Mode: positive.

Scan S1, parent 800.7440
strong (>30%): 782.7356 [C52H96NO3+] 800.7419 [C52H98NO4+ (precursor)]
medium (5-30%): 264.2681 [C18H34N+] 502.4974 [C34H64NO+] 184.0737
weak (<5%): 599.4950 503.4081 520.5109 559.4656 742.5696 561.4761 479.4062 411.0472
-> C52H98NO4+; most likely C52H97NO4 as [M+H]+. No structure assigned. Eluted at 9.5 min.
Structure candidates for C52H97NO4 [M+H]+, most likely first: CCCCCC=CCC=CCCCCCCCC(=O)OCC(NC(=O)CCCCCCCCCCCCCCC)C(O)C=CCCCCCCCCCCCCC (in silico) 0.17 | something else 0.83

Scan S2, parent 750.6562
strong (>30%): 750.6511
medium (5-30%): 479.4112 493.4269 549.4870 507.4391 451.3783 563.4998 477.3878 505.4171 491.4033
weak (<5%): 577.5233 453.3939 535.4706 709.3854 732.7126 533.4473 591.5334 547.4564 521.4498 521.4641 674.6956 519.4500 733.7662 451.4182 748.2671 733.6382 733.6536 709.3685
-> No formula scored well. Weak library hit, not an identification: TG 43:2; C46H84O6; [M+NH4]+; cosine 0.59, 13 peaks. Eluted at 9.5 min.

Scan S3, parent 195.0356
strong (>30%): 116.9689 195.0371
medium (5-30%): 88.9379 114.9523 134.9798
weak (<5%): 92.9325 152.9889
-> Likely inorganic or metal-containing ion. Eluted at 9.6 min.

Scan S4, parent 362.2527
strong (>30%): 326.2309 [C18H32NO4+] 362.2539 [C18H36NO6+ (precursor)]
medium (5-30%): 251.2041 344.2448 [C18H34NO5+] 280.2243 308.2207 [C18H30NO3+] 233.1844 327.2953 327.2550 320.9666 109.1019 [C8H13+] 67.0564 121.1010 [C9H13+] 269.2148 119.0820 76.0387 [C2H6NO2+] 173.1382 215.1763
weak (<5%): 164.0775 95.0875 55.0612 81.0684 81.0846
-> C18H36NO6+; most likely C18H35NO6 as [M+H]+. No structure assigned. This scan alone may not settle the call. Eluted at 9.6 min.
Structure candidates for C18H35NO6 [M+H]+, most likely first: O=C(O)CNC(=O)CCCCCCCC(O)C(O)CCCCCCO (in silico) 0.14 | something else 0.86

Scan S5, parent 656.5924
strong (>30%): 369.3505 [C27H45+]
medium (5-30%): 656.5930 [C43H78NO3+ (precursor)] 621.4324 591.3706 383.3145 287.2674 639.5555 309.0432 439.3810 299.0300
weak (<5%): 175.1558 551.4856 161.1284 549.2756 243.2057 439.3683
-> C43H78NO3+; most likely C43H74O3 as [M+NH4]+. No structure assigned. This scan alone may not settle the call. Eluted at 9.6 min.

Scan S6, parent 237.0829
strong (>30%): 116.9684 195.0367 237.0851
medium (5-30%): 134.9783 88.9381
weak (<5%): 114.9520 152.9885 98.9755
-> Reads as calcium adduct ion (CaC8H21O3S+). Eluted at 9.6 min.

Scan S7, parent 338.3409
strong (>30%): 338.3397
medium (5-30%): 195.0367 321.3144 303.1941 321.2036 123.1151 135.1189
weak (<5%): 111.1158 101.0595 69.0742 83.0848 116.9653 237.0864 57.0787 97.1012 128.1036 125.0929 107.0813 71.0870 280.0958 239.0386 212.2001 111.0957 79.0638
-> Ion formula C22H44NO+; adduct and structure open. This scan alone may not settle the call. Eluted at 9.6 min.

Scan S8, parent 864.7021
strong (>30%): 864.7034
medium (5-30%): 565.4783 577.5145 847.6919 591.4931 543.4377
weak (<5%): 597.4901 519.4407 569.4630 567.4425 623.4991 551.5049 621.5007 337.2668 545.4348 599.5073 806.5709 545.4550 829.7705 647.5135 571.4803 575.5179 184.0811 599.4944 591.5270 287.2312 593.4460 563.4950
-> Ion formula C55H94NO6+; adduct and structure open. This scan alone may not settle the call. Eluted at 9.6 min.

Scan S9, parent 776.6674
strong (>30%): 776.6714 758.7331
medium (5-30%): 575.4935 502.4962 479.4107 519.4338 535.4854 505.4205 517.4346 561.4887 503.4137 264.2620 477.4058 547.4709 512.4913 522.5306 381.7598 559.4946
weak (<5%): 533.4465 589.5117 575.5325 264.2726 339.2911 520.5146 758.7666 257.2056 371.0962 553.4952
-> Best ion formula, uncertain: C48H90NO6+. This scan alone may not settle the call. Eluted at 9.7 min.

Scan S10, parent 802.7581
strong (>30%): 784.7548 [C52H98NO3+] 802.7495 601.5167
medium (5-30%): 502.4967 [C34H64NO+] 184.0739 [C9H12O4+•] 264.2677 [C18H34N+] 505.4245 [C32H57O4+] 503.4117 547.4733 [C35H63O4+] 522.5208 573.4797 579.5110 531.4512 507.4343 577.5007 785.6545 587.4854 578.5220 520.5020 545.4474 263.2386 [C18H31O+] 533.4669
weak (<5%): 185.0756 579.5388 [C37H71O4+] 585.4953 503.3866 589.5159 561.4915
-> C52H100NO4+; most likely C52H99NO4 as [M+H]+. No structure assigned. This scan alone may not settle the call. Eluted at 9.7 min.
Structure candidates for C52H99NO4 [M+H]+, most likely first: CCCCCCCCC=CCCCCCCCC(=O)OCC(NC(=O)CCCCCCCCCCCCCCC)C(O)C=CCCCCCCCCCCCCC 0.42 | CCCCCCCCC=CCCCCCCCC(=O)NC(COC(=O)CCCCCCCCCCCCCCC)C(O)C=CCCCCCCCCCCCCC 0.13 | something else 0.45

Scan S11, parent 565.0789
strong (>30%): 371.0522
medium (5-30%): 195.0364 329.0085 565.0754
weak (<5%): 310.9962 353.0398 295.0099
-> Ranked ion formulas (unconfirmed): C27H22N2O8PS+ 0.21. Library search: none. Eluted at 9.8 min.

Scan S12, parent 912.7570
strong (>30%): 912.7615 [C57H102NO7+ (precursor)] 601.5157 [C39H69O4+]
medium (5-30%): 603.5292 895.7339 [C57H99O7+]
weak (<5%): 613.4838 [C39H65O5+] 599.4962 625.5161 615.4998 577.5091 877.7211 339.2854
-> Best ion formula, uncertain: C57H102NO7+. Eluted at 9.9 min.

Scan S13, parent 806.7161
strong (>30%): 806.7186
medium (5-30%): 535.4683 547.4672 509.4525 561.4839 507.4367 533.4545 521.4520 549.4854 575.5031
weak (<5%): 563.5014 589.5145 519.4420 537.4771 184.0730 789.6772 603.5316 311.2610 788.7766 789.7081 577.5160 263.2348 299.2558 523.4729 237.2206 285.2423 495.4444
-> Best ion formula, uncertain: C50H94NO6+. The selected precursor is its M+2 isotope peak. Eluted at 10.0 min.

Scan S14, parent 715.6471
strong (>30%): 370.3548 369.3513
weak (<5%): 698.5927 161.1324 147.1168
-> Ranked ion formulas (unconfirmed): C42H87N2O6+ 0.25. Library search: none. Eluted at 10.5 min.

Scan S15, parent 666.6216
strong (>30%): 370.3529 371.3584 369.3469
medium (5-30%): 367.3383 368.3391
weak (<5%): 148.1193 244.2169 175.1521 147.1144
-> Best ion formula, uncertain: C46H81O2+. The selected precursor is its M+1 isotope peak. Eluted at 10.6 min.

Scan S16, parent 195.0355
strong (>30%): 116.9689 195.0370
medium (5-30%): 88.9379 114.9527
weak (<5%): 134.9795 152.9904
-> Likely inorganic or metal-containing ion. Eluted at 11.1 min.

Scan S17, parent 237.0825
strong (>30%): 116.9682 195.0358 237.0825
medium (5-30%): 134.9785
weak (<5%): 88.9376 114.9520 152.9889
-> Reads as calcium adduct ion (CaC8H21O3S+). Eluted at 11.1 min.

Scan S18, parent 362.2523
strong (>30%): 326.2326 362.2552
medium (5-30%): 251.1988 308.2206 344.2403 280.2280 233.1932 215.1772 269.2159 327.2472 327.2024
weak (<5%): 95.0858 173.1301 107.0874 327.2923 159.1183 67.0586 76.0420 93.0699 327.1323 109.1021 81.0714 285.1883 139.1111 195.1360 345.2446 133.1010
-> Neutral losses: 2 H2O to 326.2326. Ranked ion formulas (unconfirmed): C18H36NO6+ 0.85. If right, neutral C18H35NO6, [M+H]+. If C18H36NO6+: assigned ions: 326.2326 C18H32NO4+, 280.2280 C17H30NO2+, 95.0858 C7H11+. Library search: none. Eluted at 11.1 min.

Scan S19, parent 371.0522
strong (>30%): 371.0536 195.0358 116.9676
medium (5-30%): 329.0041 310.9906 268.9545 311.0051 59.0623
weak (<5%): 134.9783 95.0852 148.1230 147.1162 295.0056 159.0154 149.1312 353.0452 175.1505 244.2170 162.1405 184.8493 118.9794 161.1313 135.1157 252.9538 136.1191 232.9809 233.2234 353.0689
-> Likely metal adduct ion. Eluted at 11.1 min.

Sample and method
Source: Homo sapiens
Method: positive mode
Time: 3 months
Clinical group: no significant arthralgia, stayed on therapy
Material: serum
Treatment: aromatase inhibitor therapy
Dataset: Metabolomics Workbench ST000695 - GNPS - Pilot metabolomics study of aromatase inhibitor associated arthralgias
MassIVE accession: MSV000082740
